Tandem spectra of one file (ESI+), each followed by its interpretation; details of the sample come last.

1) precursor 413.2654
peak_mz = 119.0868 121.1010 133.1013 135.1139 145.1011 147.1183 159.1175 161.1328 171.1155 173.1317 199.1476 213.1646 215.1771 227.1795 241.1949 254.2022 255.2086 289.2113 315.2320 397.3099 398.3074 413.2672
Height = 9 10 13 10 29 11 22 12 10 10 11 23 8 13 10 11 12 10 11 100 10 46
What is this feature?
C24H38NaO4+; most likely C24H38O4 as [M+Na]+. No structure assigned. Class: Steroids and steroid derivatives. Retention 6.4 min.
Candidates for C24H38O4 [M+Na]+, with the chance of each: Apocholic acid, CC(CCC(=O)O)C1CCC2=C3CCC4CC(O)CCC4(C)C3CC(O)C21C, p=0.29; 7alpha,12alpha-Dihydroxy-5beta-chol-2-en-24-oic Acid, CC(CCC(=O)O)C1CCC2C3C(O)CC4CC=CCC4(C)C3CC(O)C12C, p=0.05; not listed, p=0.66

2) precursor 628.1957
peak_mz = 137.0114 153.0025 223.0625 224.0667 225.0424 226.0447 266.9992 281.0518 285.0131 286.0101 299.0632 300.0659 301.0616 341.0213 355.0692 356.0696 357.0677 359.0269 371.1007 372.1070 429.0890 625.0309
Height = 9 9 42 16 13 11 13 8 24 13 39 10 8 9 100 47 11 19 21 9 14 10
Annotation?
Reads as siloxane background ion. Retention 9.2 min.

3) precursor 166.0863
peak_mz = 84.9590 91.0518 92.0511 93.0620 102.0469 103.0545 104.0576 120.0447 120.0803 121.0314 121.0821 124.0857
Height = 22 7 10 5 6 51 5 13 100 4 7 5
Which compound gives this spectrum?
Losses from the precursor: CH2O2 to 120.0803, C2H6O to 120.0447. Assigned ions: 120.0803 C8H10N+, 120.0447 C7H6NO+, 103.0545 C8H7+. [M+H]+ of C9H11NO2; probably Phenylalanine, NC(Cc1ccccc1)C(=O)O or a near isomer. Class: Carboxylic acids and derivatives. Retention 3.7 min.
Candidates for C9H11NO2 [M+H]+, with the chance of each: Phenylalanine, NC(Cc1ccccc1)C(=O)O, p=0.45; not listed, p=0.55

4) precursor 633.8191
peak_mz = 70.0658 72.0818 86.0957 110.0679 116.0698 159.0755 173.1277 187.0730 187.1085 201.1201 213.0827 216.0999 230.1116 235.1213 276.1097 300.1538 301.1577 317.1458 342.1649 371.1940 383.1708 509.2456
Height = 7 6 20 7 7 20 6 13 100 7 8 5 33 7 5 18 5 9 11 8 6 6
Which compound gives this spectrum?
Small ions: 86.0957 C5H12N+, 70.0658 C4H8N+. Commonly read as 86.0957 (leucine or isoleucine immonium), though other structures fit. Retention 3.5 min.

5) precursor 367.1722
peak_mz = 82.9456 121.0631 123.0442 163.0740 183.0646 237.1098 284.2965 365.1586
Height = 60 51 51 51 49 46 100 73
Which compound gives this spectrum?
Ion formula probably C17H28NaO7+. The call may need more than this one scan. Retention 9.9 min.

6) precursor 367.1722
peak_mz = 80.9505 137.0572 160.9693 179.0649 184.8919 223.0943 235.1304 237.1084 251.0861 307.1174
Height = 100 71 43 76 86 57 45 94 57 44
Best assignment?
Losses from the precursor: C5H8O4 to 235.1304. Ion formula probably C17H28NaO7+. A better scan would help confirm this. Retention 12.1 min.

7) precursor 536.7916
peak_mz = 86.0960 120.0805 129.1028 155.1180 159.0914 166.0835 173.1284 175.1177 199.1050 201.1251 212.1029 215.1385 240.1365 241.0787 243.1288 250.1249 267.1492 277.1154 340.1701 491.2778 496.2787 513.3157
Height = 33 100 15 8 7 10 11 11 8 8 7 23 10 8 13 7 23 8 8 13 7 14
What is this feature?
Small ions: 173.1284 C8H17N2O2+, 155.1180 C8H15N2O+, 129.1028 C6H13N2O+, 120.0805 C8H10N+, 86.0960 C5H12N+. Commonly read as 120.0805 (phenylalanine immonium), 86.0960 (leucine or isoleucine immonium), though other structures fit. Retention 3.8 min.

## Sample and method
Source: Acinonyx jubatus
Acquired on: maXis
Health: healthy
Material: feces
Treatment: diet change to new meat diet
Time: DAY 3
Method: C18 positive ESI maXis
Study: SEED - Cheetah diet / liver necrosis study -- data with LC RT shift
